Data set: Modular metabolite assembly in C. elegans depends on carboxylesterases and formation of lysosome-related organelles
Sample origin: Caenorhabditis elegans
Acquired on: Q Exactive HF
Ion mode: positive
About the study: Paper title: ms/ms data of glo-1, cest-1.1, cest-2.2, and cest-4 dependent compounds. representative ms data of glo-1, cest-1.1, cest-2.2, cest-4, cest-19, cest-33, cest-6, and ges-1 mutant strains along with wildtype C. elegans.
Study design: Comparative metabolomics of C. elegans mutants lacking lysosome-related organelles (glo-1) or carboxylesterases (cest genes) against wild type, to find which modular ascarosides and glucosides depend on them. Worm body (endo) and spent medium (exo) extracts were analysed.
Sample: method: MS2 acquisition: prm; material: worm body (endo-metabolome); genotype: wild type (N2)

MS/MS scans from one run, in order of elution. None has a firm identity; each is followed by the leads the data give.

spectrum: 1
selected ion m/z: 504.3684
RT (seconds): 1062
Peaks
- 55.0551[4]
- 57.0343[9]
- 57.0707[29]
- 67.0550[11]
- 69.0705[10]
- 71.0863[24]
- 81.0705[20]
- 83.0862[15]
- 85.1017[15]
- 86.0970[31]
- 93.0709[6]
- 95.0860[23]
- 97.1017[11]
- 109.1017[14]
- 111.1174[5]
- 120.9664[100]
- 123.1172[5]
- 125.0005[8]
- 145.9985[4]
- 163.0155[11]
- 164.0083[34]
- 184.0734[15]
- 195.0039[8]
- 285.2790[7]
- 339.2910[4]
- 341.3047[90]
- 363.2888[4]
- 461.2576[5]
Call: Small ions: 123.1172 C9H15+, 109.1017 C8H13+, 97.1017 C7H13+, 95.0860 C7H11+, 86.0970 C5H12N+, 85.1017 C6H13+, 83.0862 C6H11+, 81.0705 C6H9+, 71.0863 C5H11+, 69.0705 C5H9+, 67.0550 C5H7+, 57.0343 C3H5O+.

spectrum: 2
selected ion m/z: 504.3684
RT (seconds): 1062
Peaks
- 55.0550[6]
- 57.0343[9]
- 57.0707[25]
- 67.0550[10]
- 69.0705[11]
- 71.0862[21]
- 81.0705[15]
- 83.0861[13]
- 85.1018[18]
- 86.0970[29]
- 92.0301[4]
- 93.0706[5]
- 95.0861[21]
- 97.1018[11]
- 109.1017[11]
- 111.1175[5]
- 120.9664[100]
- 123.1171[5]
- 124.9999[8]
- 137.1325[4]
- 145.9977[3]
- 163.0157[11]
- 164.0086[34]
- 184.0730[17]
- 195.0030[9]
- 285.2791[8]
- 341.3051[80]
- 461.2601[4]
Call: Small ions: 123.1171 C9H15+, 111.1175 C8H15+, 109.1017 C8H13+, 97.1018 C7H13+, 95.0861 C7H11+, 86.0970 C5H12N+, 85.1018 C6H13+, 83.0861 C6H11+, 81.0705 C6H9+, 71.0862 C5H11+, 69.0705 C5H9+, 67.0550 C5H7+, 57.0707 C4H9+, 55.0550 C4H7+.

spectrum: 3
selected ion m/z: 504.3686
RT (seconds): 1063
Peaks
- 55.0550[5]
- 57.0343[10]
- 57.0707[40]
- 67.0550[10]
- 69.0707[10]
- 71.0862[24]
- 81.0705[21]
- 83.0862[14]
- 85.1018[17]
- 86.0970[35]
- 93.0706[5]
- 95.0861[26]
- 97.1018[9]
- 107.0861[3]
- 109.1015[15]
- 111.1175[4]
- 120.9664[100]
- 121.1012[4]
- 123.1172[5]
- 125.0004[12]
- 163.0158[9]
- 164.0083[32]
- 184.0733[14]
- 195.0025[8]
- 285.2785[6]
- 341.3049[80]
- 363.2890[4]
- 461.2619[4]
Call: Small ions: 123.1172 C9H15+, 109.1015 C8H13+, 97.1018 C7H13+, 95.0861 C7H11+, 86.0970 C5H12N+, 85.1018 C6H13+, 83.0862 C6H11+, 81.0705 C6H9+, 71.0862 C5H11+, 69.0707 C5H9+, 67.0550 C5H7+, 57.0343 C3H5O+.

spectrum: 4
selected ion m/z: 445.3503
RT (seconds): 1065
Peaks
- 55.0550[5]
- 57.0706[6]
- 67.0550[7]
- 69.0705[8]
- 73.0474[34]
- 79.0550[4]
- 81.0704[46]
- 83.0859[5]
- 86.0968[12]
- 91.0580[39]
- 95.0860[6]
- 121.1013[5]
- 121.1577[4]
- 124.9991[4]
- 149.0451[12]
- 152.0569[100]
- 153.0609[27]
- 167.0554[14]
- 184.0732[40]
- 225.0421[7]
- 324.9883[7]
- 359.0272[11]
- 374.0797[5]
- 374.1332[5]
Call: Small ions: 149.0451 C5H9O5+, 95.0860 C7H11+, 86.0968 C5H12N+, 83.0859 C6H11+, 81.0704 C6H9+, 69.0705 C5H9+, 67.0550 C5H7+, 57.0706 C4H9+, 55.0550 C4H7+.

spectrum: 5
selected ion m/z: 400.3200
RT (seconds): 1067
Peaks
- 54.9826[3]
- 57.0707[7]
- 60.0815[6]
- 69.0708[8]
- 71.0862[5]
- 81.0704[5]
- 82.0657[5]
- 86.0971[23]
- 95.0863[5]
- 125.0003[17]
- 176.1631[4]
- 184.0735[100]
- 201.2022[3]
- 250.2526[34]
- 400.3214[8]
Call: Small ions: 95.0863 C7H11+, 86.0971 C5H12N+, 81.0704 C6H9+, 71.0862 C5H11+, 60.0815 C3H10N+.

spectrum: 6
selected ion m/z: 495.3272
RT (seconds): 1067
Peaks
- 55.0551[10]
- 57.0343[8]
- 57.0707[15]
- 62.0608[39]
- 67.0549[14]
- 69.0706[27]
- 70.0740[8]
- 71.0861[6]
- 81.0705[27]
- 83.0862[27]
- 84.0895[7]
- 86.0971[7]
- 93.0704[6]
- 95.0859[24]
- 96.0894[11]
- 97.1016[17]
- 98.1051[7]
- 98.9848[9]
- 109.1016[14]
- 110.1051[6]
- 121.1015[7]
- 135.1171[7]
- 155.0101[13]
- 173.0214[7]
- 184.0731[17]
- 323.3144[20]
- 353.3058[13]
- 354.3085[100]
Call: Precursor loses C2H8NO4P to 354.3085. Small ions: 135.1171 C10H15+, 121.1015 C9H13+, 109.1016 C8H13+, 97.1016 C7H13+, 95.0859 C7H11+, 93.0704 C7H9+, 86.0971 C5H12N+, 83.0862 C6H11+, 81.0705 C6H9+, 71.0861 C5H11+, 69.0706 C5H9+, 67.0549 C5H7+, 62.0608 C2H8NO+, 57.0707 C4H9+, 57.0343 C3H5O+.

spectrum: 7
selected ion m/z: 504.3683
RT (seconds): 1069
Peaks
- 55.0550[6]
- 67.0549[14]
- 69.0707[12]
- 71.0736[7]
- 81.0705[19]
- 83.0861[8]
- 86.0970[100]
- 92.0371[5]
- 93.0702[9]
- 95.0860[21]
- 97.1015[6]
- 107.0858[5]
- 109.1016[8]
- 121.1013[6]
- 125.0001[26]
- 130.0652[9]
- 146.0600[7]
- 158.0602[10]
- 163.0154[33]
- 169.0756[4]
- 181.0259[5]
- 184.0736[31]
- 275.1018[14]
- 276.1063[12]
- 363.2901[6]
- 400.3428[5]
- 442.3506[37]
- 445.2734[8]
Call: Small ions: 130.0652 C9H8N+, 121.1013 C9H13+, 109.1016 C8H13+, 97.1015 C7H13+, 95.0860 C7H11+, 93.0702 C7H9+, 86.0970 C5H12N+, 83.0861 C6H11+, 81.0705 C6H9+, 69.0707 C5H9+, 67.0549 C5H7+.

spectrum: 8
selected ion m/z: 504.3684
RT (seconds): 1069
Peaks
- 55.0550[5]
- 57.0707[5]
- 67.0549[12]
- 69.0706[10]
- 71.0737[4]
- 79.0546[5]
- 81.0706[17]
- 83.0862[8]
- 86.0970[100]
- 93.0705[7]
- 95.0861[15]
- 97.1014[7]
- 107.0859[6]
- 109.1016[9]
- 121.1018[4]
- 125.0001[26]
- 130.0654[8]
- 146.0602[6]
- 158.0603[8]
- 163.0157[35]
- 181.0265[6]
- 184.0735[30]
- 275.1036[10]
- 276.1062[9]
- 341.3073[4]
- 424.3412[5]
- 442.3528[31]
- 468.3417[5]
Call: Small ions: 130.0654 C9H8N+, 109.1016 C8H13+, 107.0859 C8H11+, 97.1014 C7H13+, 95.0861 C7H11+, 93.0705 C7H9+, 86.0970 C5H12N+, 83.0862 C6H11+, 81.0706 C6H9+, 79.0546 C6H7+, 69.0706 C5H9+, 67.0549 C5H7+, 55.0550 C4H7+.

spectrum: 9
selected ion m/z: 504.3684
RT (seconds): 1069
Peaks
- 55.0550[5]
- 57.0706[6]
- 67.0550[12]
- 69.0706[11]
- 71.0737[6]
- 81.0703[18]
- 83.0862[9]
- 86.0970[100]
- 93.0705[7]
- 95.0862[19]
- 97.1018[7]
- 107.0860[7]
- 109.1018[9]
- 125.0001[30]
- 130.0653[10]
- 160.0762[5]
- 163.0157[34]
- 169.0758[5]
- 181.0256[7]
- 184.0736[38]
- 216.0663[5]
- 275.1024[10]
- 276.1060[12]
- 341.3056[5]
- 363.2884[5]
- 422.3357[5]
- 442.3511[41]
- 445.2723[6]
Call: Small ions: 130.0653 C9H8N+, 109.1018 C8H13+, 107.0860 C8H11+, 97.1018 C7H13+, 95.0862 C7H11+, 93.0705 C7H9+, 86.0970 C5H12N+, 83.0862 C6H11+, 81.0703 C6H9+, 69.0706 C5H9+, 67.0550 C5H7+, 57.0706 C4H9+, 55.0550 C4H7+.

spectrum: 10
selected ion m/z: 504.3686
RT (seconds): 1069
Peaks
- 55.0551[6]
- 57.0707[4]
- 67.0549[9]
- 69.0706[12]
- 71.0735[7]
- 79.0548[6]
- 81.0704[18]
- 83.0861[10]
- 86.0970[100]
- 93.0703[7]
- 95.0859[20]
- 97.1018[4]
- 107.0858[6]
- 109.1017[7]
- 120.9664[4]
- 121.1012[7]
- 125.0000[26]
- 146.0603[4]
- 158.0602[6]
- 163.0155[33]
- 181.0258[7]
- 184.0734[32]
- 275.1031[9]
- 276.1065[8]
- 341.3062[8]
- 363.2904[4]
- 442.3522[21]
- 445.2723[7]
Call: Small ions: 121.1012 C9H13+, 109.1017 C8H13+, 107.0858 C8H11+, 95.0859 C7H11+, 93.0703 C7H9+, 86.0970 C5H12N+, 83.0861 C6H11+, 81.0704 C6H9+, 79.0548 C6H7+, 69.0706 C5H9+, 67.0549 C5H7+.

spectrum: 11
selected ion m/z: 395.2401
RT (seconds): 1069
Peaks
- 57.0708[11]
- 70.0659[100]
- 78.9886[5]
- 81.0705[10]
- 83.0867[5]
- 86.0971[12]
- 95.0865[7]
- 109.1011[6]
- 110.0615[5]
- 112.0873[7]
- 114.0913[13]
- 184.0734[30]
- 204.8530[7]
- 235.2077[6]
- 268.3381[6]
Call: Small ions: 112.0873 C5H10N3+, 109.1011 C8H13+, 86.0971 C5H12N+, 81.0705 C6H9+, 70.0659 C4H8N+. Tentative formulas, best first: C18H31N6O4+ 0.11.

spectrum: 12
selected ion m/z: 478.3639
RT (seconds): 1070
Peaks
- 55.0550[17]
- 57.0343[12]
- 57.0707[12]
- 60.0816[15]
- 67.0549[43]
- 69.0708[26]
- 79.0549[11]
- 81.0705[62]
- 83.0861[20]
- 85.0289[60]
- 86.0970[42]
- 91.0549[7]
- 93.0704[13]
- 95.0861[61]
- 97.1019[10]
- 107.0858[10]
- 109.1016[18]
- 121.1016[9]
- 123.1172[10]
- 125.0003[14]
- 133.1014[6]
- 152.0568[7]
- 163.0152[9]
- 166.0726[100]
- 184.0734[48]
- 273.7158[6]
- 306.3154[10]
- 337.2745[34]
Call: Small ions: 166.0726 C6H8N5O+, 133.1014 C10H13+, 123.1172 C9H15+, 121.1016 C9H13+, 109.1016 C8H13+, 107.0858 C8H11+, 97.1019 C7H13+, 95.0861 C7H11+, 93.0704 C7H9+, 91.0549 C7H7+, 86.0970 C5H12N+, 85.0289 C4H5O2+, 83.0861 C6H11+, 81.0705 C6H9+, 79.0549 C6H7+, 67.0549 C5H7+, 57.0343 C3H5O+.

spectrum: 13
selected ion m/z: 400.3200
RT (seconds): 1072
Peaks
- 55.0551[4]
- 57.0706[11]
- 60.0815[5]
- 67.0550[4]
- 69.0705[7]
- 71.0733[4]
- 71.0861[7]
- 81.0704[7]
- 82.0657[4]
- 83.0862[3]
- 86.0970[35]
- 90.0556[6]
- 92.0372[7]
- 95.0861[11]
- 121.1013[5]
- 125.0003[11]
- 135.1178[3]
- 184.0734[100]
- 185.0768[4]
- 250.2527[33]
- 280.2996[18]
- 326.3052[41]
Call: Small ions: 95.0861 C7H11+, 90.0556 C3H8NO2+, 86.0970 C5H12N+, 81.0704 C6H9+, 71.0861 C5H11+, 69.0705 C5H9+, 57.0706 C4H9+.

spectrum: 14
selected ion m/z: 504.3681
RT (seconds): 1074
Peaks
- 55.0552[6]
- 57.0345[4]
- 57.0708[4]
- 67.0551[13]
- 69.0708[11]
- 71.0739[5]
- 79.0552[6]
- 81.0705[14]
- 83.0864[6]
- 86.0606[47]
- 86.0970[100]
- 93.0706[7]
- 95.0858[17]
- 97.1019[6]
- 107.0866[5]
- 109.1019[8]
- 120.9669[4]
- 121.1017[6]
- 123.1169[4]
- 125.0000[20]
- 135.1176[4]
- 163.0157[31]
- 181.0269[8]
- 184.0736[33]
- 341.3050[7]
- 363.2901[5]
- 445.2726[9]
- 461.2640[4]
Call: Small ions: 121.1017 C9H13+, 109.1019 C8H13+, 97.1019 C7H13+, 95.0858 C7H11+, 93.0706 C7H9+, 86.0970 C5H12N+, 86.0606 C4H8NO+, 83.0864 C6H11+, 81.0705 C6H9+.

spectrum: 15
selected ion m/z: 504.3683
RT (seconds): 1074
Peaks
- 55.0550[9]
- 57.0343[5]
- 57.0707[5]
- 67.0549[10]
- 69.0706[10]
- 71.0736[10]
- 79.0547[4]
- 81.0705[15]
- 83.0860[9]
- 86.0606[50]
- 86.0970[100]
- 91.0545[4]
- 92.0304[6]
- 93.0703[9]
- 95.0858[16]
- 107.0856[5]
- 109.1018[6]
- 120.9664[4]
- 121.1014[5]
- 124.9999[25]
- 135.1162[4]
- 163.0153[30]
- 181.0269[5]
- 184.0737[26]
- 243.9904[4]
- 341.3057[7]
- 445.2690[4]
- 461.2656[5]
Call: Small ions: 121.1014 C9H13+, 109.1018 C8H13+, 95.0858 C7H11+, 93.0703 C7H9+, 86.0970 C5H12N+, 86.0606 C4H8NO+, 83.0860 C6H11+, 81.0705 C6H9+, 69.0706 C5H9+, 67.0549 C5H7+, 55.0550 C4H7+.

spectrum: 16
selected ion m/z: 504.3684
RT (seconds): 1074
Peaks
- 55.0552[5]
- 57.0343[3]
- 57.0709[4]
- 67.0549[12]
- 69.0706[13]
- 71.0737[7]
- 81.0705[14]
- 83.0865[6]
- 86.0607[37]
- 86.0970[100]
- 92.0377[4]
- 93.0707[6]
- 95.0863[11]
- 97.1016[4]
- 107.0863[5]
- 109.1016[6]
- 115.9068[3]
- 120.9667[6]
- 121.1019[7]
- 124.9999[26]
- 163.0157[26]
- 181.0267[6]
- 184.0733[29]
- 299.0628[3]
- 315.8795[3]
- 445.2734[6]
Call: Small ions: 121.1019 C9H13+, 109.1016 C8H13+, 95.0863 C7H11+, 93.0707 C7H9+, 86.0970 C5H12N+, 86.0607 C4H8NO+, 81.0705 C6H9+, 69.0706 C5H9+, 67.0549 C5H7+.

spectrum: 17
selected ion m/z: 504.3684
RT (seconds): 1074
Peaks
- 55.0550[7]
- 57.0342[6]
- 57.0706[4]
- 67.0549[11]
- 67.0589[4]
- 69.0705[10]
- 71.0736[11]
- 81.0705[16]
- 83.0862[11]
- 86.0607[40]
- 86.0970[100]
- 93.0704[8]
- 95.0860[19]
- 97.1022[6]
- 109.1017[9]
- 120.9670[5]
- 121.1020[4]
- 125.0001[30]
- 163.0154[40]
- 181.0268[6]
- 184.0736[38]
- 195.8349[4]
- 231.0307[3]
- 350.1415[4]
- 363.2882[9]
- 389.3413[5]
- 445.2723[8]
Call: Small ions: 109.1017 C8H13+, 95.0860 C7H11+, 93.0704 C7H9+, 86.0970 C5H12N+, 86.0607 C4H8NO+, 83.0862 C6H11+, 81.0705 C6H9+, 69.0705 C5H9+, 67.0549 C5H7+, 57.0342 C3H5O+, 55.0550 C4H7+.

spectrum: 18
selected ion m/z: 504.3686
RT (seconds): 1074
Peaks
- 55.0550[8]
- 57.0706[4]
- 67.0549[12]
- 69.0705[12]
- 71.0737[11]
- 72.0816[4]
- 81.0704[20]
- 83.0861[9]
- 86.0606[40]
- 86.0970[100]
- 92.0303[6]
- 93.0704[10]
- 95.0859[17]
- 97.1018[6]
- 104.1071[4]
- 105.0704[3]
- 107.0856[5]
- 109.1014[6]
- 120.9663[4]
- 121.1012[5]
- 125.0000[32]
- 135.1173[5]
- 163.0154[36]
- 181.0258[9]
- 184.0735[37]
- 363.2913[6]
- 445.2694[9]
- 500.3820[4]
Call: Small ions: 109.1014 C8H13+, 97.1018 C7H13+, 95.0859 C7H11+, 93.0704 C7H9+, 86.0970 C5H12N+, 86.0606 C4H8NO+, 83.0861 C6H11+, 81.0704 C6H9+, 69.0705 C5H9+, 67.0549 C5H7+, 55.0550 C4H7+.

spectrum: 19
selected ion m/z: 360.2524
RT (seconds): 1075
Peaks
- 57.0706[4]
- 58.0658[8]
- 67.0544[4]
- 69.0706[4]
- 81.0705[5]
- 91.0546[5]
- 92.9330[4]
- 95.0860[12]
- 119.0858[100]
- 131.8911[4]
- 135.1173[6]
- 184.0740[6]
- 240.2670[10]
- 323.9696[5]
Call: Tentative composition C22H34NO3+. Estimated probability 0.70.
Annotated peaks: 58.0658 C3H8N+; 81.0705 C6H9+; 91.0546 C7H7+; 95.0860 C7H11+; 119.0858 C9H11+; 135.1173 C10H15+
